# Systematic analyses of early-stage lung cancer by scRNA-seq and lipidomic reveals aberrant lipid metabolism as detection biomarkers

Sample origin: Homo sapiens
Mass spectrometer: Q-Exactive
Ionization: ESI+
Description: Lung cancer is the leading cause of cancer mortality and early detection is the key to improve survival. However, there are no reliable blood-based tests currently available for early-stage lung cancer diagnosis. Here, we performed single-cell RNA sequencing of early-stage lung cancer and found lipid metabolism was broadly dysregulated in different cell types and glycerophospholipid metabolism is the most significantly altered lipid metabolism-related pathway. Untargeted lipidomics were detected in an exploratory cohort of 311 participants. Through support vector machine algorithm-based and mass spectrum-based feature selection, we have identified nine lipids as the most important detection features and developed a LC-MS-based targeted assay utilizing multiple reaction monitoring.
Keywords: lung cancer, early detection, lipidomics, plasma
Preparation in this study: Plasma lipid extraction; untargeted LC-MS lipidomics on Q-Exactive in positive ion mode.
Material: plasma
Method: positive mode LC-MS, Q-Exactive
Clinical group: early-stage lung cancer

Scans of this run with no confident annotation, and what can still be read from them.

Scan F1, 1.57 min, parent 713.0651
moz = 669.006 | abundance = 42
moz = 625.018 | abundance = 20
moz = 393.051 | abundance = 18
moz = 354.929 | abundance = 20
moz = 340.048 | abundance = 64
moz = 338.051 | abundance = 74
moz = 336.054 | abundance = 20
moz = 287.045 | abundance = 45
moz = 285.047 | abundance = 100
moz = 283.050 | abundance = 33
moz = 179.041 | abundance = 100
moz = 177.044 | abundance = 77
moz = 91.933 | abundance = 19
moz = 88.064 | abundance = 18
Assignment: No formula scored well. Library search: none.

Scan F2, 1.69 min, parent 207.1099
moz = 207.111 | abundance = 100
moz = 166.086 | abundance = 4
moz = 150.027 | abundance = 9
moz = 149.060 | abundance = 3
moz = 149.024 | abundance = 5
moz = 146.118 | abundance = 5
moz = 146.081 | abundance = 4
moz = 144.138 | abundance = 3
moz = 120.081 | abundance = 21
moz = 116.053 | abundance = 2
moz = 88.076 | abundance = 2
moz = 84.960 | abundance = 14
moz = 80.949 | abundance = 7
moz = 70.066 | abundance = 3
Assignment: Fragments with one fitting formula: 146.081 C6H12NO3+, 88.076 C4H10NO+, 70.066 C4H8N+. No formula scored well. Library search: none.

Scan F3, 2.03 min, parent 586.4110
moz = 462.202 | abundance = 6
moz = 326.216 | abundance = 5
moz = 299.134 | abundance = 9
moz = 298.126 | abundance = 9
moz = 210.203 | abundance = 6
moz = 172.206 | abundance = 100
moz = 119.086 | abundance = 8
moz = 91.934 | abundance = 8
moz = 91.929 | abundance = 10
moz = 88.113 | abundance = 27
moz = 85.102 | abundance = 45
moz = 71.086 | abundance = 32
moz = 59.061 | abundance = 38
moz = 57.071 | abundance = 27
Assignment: Fragments with one fitting formula: 172.206 C11H26N+, 119.086 C9H11+, 88.113 C5H14N+, 85.102 C6H13+, 71.086 C5H11+, 59.061 C2H7N2+, 57.071 C4H9+. No formula scored well. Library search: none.

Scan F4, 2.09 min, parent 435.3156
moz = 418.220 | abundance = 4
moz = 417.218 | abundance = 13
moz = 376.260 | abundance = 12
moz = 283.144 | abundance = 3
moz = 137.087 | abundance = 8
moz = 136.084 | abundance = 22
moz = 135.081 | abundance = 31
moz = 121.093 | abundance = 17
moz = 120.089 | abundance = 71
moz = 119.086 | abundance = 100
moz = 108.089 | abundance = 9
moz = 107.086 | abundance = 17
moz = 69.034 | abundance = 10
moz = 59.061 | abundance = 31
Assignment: Fragments with one fitting formula: 119.086 C9H11+, 107.086 C8H11+, 59.061 C2H7N2+. No formula scored well. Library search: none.

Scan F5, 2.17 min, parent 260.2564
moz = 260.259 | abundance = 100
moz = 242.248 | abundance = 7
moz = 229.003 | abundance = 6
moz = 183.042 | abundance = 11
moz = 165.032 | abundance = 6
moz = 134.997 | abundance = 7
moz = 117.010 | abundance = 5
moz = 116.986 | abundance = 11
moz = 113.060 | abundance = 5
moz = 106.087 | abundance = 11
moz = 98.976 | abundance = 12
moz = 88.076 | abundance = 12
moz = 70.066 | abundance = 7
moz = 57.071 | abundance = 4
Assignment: Ion formula probably C15H34NO2+. The call may need more than this one scan.

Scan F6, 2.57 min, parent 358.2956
moz = 358.295 | abundance = 54 | id = C20H40NO4+ precursor
moz = 340.285 | abundance = 19 | id = C20H38NO3+ (loss of H2O)
moz = 322.277 | abundance = 5 | id = C20H36NO2+ (loss of 2 H2O)
moz = 103.076 | abundance = 9 | id = C5H11O2+
moz = 99.045 | abundance = 9 | id = C5H7O2+
moz = 91.935 | abundance = 5
moz = 91.930 | abundance = 11
moz = 88.113 | abundance = 6 | id = C5H14N+
moz = 85.029 | abundance = 100 | id = C4H5O2+
moz = 71.086 | abundance = 5 | id = C5H11+
moz = 60.082 | abundance = 5 | id = C3H10N+
moz = 59.061 | abundance = 7
moz = 59.050 | abundance = 5 | id = C3H7O+
moz = 57.071 | abundance = 7 | id = C4H9+
Assignment: Ion formula probably C20H40NO4+. Likely class: Fatty Acyls.

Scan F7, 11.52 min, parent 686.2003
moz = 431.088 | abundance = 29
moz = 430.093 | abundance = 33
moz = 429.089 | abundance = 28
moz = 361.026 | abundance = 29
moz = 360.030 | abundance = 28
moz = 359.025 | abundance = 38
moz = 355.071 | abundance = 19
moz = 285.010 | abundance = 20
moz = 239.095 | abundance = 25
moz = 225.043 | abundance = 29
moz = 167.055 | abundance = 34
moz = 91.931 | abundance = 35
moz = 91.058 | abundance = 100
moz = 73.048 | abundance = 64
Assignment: Reads as siloxane background ion.

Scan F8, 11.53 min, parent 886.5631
moz = 829.523 | abundance = 3
moz = 828.533 | abundance = 9
moz = 802.531 | abundance = 3
moz = 792.529 | abundance = 3
moz = 756.555 | abundance = 3
moz = 645.488 | abundance = 4
moz = 634.926 | abundance = 2
moz = 184.074 | abundance = 100
moz = 146.982 | abundance = 11 | id = C2H5NaO4P+
moz = 125.000 | abundance = 11
moz = 91.934 | abundance = 2
moz = 91.930 | abundance = 3
moz = 86.097 | abundance = 30 | id = C5H12N+
Assignment: Ion formula probably C48H82NNaO10P+. Another ion of the same compound would help confirm this.
